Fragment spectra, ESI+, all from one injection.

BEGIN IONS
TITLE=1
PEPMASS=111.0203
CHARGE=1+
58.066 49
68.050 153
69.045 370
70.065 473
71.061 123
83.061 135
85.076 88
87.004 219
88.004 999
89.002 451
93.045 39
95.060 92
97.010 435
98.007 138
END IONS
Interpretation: Not annotated. It comes off at 416 s.

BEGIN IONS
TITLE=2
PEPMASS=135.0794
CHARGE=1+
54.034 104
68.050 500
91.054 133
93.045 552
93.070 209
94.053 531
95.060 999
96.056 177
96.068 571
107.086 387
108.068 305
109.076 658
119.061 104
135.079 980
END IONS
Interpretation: Precursor loses HCN to 108.068, CO to 107.086, C2H2O to 93.070. Small ions: 119.061 C7H7N2+, 107.086 C8H11+, 96.056 C4H6N3+, 95.060 C5H7N2+, 93.070 C7H9+, 93.045 C5H5N2+, 91.054 C7H7+, 68.050 C4H6N+. It comes off at 418 s.

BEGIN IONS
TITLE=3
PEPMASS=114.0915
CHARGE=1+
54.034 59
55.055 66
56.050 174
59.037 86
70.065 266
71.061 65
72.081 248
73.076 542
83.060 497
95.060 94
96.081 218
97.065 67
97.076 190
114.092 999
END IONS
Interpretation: C6H12NO+; most likely C6H11NO as [M+H]+. No structure assigned. It comes off at 420 s.

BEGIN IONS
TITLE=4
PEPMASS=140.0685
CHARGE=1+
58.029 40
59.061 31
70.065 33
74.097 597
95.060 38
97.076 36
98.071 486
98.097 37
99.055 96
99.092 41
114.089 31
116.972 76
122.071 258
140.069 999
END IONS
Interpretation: Small ions: 99.055 C4H7N2O+, 98.071 C4H8N3+, 95.060 C5H7N2+, 70.065 C4H8N+, 59.061 C2H7N2+, 58.029 C2H4NO+. It comes off at 421 s.

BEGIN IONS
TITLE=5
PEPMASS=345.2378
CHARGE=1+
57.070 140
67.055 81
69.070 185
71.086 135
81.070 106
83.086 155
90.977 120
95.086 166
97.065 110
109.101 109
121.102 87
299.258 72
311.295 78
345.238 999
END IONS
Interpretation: Small ions: 121.102 C9H13+, 109.101 C8H13+, 97.065 C6H9O+, 95.086 C7H11+, 83.086 C6H11+, 81.070 C6H9+, 71.086 C5H11+, 69.070 C5H9+, 67.055 C5H7+, 57.070 C4H9+. Tentative formulas, best first: C17H33N2O5+ 0.18. It comes off at 421 s.

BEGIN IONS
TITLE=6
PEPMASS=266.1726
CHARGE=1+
69.070 72 C5H9+ loss of C8H16NNaO3
81.070 55 C6H9+ loss of C7H16NNaO3
83.086 69 C6H11+ loss of C7H14NNaO3
90.977 198
95.086 64 C7H11+ loss of C6H14NNaO3
97.101 55 C7H13+ loss of C6H12NNaO3
98.984 92
109.101 68 C8H13+ loss of C5H12NNaO3
121.101 58 C9H13+ loss of C4H12NNaO3
135.117 54 C10H15+ loss of C3H10NNaO3
158.964 67
183.092 44
250.180 58
266.173 999 precursor
END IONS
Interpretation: Ion formula C13H25NNaO3+; adduct and structure open. This ion alone may not settle the call. (p = 0.94). It comes off at 422 s.

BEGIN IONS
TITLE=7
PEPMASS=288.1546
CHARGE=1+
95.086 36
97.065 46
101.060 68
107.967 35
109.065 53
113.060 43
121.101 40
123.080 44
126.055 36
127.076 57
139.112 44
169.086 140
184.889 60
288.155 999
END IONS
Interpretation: Small ions: 169.086 C9H13O3+, 127.076 C7H11O2+, 126.055 C6H8NO2+, 123.080 C8H11O+, 121.101 C9H13+, 113.060 C6H9O2+, 109.065 C7H9O+, 101.060 C5H9O2+, 97.065 C6H9O+, 95.086 C7H11+. It comes off at 422 s.

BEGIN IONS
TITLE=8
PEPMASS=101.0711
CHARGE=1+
58.066 22
59.061 999 C2H7N2+ loss of C2H2O
60.045 112 C2H6NO+ loss of C2H3N
60.064 24
74.097 24
101.071 71 precursor
END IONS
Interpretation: C4H9N2O+; most likely C4H8N2O as [M+H]+. No structure assigned. (p = 0.80). It comes off at 423 s.
